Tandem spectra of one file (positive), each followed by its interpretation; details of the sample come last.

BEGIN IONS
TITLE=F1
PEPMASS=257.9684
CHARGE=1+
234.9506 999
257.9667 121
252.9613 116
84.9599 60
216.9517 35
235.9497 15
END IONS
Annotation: Likely inorganic or metal-containing ion. A better scan would help confirm this. Observed at 0.2 min.

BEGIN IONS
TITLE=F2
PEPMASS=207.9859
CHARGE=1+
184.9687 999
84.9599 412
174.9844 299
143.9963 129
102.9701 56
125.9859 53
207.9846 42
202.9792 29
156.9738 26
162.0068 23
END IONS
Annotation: Likely inorganic or metal-containing ion. Observed at 0.2 min.

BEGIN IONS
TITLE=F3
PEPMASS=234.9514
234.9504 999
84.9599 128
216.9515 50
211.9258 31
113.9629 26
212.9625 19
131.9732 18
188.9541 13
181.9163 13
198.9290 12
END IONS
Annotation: Likely inorganic or metal-containing ion. Observed at 0.2 min.

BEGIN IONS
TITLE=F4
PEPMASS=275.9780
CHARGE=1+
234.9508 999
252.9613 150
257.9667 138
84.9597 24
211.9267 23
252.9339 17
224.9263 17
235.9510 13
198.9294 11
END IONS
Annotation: Likely inorganic or metal-containing ion. Observed at 0.2 min.

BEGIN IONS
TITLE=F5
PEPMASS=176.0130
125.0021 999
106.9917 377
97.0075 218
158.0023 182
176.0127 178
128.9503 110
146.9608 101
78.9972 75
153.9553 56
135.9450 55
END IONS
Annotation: Probably not a sample metabolite as such: calcium adduct ion, CaC6H6N3O+. A better scan would help confirm this. Observed at 0.2 min.

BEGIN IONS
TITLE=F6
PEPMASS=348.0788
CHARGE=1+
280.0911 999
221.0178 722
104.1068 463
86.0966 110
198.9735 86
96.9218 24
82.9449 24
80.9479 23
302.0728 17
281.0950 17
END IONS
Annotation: Low-mass fragments fit 104.1068 C5H14NO+, 86.0966 C5H12N+. Commonly read as 104.1068 (choline), though other structures fit. Observed at 0.3 min.

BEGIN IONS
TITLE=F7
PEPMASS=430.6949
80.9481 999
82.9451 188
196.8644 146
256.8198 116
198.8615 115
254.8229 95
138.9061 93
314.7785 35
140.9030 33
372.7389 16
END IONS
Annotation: Likely inorganic or metal-containing ion. Observed at 0.3 min.

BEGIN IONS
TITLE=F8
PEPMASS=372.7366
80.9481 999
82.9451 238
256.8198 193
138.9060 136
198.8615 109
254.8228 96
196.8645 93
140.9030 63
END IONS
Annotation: Likely inorganic or metal-containing ion. Observed at 0.3 min.

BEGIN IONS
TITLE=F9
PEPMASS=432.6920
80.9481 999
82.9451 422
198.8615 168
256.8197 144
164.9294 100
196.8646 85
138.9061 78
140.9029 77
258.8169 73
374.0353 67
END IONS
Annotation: Likely inorganic or metal-containing ion. Observed at 0.3 min.

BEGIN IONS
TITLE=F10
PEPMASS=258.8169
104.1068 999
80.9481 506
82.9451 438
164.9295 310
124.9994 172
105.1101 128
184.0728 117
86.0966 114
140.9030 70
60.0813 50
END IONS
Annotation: Likely inorganic or metal-containing ion. A better scan would help confirm this. Observed at 0.3 min.

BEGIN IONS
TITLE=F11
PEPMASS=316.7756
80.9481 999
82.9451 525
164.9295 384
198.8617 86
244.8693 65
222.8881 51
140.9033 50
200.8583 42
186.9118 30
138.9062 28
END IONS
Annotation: Likely inorganic or metal-containing ion. Observed at 0.3 min.

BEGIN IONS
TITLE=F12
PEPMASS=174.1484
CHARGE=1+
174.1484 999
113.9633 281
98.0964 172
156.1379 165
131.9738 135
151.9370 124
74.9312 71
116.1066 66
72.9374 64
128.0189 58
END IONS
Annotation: Likely formula C9H19NO2 ([M+H]+, ion C9H20NO2+). Observed at 0.3 min.

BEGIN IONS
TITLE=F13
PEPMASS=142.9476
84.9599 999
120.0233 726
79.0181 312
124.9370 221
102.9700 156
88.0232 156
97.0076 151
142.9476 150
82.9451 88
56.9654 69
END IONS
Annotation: Losses from the precursor: H2O to 124.9370. Observed at 0.3 min.

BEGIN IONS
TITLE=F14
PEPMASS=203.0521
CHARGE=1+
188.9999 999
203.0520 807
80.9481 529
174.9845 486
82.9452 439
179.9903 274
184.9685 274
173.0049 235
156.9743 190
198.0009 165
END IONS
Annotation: Probably not a sample metabolite as such: iron adduct ion, FeC11H15+. Observed at 0.3 min.

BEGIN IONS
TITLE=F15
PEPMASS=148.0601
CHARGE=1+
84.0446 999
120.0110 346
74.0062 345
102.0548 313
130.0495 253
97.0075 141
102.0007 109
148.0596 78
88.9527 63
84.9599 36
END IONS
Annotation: Likely glutamic acid, NC(CCC(=O)O)C(=O)O (C5H9NO4, [M+H]+). Class: Carboxylic acids and derivatives. Observed at 0.3 min.
Peaks: 84.0446 C4H6NO+ (CH2O2 + H2O lost) | 102.0548 C4H8NO2+ (CH2O2 lost) | 130.0495 C5H8NO3+ (H2O lost) | 148.0596 precursor
Candidates for C5H9NO4 [M+H]+, with the chance of each: glutamic acid, NC(CCC(=O)O)C(=O)O, p=0.80 | 2-hydroxyglutaramic acid, NC(=O)CCC(O)C(=O)O, p=0.04 | not listed, p=0.16

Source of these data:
Organism or sample type: Homo sapiens
Study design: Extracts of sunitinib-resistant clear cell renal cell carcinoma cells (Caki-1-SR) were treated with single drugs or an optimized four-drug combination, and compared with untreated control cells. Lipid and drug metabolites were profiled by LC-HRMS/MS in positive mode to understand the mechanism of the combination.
Method: positive mode LC-MS, Q Exactive
Treatment: sunitinib
Material: cancer cell extract
Study: Identification of a high-order synergistic combination of repurposed drugs to treat sunitinib-resistant renal cell carcinoma
